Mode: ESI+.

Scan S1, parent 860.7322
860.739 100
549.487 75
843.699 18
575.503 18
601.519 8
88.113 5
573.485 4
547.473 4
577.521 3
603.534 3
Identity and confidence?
Best ion formula, uncertain: C53H98NO7+. RT 9.6 min.
Peaks:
- 860.739 = C53H98NO7+ (precursor)
- 603.534 = C39H71O4+
- 601.519 = C39H69O4+
- 577.521 = C37H69O4+
- 575.503 = C37H67O4+
- 573.485 = C37H65O4+
- 549.487 = C35H65O4+
- 547.473 = C35H63O4+

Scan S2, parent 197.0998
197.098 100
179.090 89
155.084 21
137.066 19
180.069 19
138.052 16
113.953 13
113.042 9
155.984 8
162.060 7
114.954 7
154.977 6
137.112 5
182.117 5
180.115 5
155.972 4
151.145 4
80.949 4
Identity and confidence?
Losses from the precursor: H2O to 179.090. Tentative formulas, best first: C11H17OS+ (score 0.13, explains 20%). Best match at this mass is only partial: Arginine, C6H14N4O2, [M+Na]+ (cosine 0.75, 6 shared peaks). RT 9.7 min.

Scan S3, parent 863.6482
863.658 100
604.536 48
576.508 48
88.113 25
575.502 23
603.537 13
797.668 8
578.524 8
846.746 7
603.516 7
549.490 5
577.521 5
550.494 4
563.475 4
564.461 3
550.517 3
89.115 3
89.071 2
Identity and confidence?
Best ion formula, uncertain: C53H92KO6+. RT 9.8 min.
Peaks:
- 863.658 = C53H92KO6+ (precursor)
- 797.668 = C51H89O6+ (loss of C2H3K)
- 604.536 = C41H73K+•
- 603.537 = C39H71O4+
- 603.516 = C42H67O2+
- 577.521 = C37H69O4+
- 576.508 = C37H68O4+•
- 575.502 = C37H67O4+
- 549.490 = C35H65O4+

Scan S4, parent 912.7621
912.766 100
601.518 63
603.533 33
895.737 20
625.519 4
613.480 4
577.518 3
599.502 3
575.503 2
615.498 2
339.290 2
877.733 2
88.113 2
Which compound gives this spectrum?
Best ion formula, uncertain: C57H102NO7+. RT 9.8 min.
Peaks:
- 912.766 = C57H102NO7+ (precursor)
- 895.737 = C57H99O7+ (loss of NH3)
- 625.519 = C41H69O4+
- 613.480 = C39H65O5+
- 603.533 = C39H71O4+
- 601.518 = C39H69O4+
- 599.502 = C39H67O4+
- 577.518 = C37H69O4+

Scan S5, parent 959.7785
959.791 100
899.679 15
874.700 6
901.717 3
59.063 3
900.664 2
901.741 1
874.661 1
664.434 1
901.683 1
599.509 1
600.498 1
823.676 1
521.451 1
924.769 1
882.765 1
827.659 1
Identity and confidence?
Ion formula C61H103N2O6+; adduct and structure open. This ion alone may not settle the call. RT 9.9 min.

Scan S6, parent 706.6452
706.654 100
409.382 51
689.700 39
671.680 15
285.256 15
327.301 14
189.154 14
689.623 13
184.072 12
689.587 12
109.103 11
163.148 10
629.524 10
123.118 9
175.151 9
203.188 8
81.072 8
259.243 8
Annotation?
By mass alone: 163.148 C12H19+. RT 9.9 min.

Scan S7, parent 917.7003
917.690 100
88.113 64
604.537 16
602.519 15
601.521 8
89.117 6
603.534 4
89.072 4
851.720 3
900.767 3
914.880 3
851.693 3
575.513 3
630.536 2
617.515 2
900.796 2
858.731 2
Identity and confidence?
Ion formula C57H98KO6+; adduct and structure open. This ion alone may not settle the call. RT 10.1 min.

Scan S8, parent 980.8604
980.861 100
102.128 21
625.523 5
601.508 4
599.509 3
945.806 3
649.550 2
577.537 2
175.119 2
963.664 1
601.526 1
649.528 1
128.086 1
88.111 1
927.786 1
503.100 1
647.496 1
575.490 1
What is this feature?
Best ion formula, uncertain: C63H114NO6+. (p = 0.74). RT 10.1 min.
Peaks:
- 980.861 = C63H114NO6+ (precursor)
- 601.508 = C38H67NO4+•
- 577.537 = C41H69O+

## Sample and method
Sample metadata: run type: pooled QC; method: QTOF positive mode
Data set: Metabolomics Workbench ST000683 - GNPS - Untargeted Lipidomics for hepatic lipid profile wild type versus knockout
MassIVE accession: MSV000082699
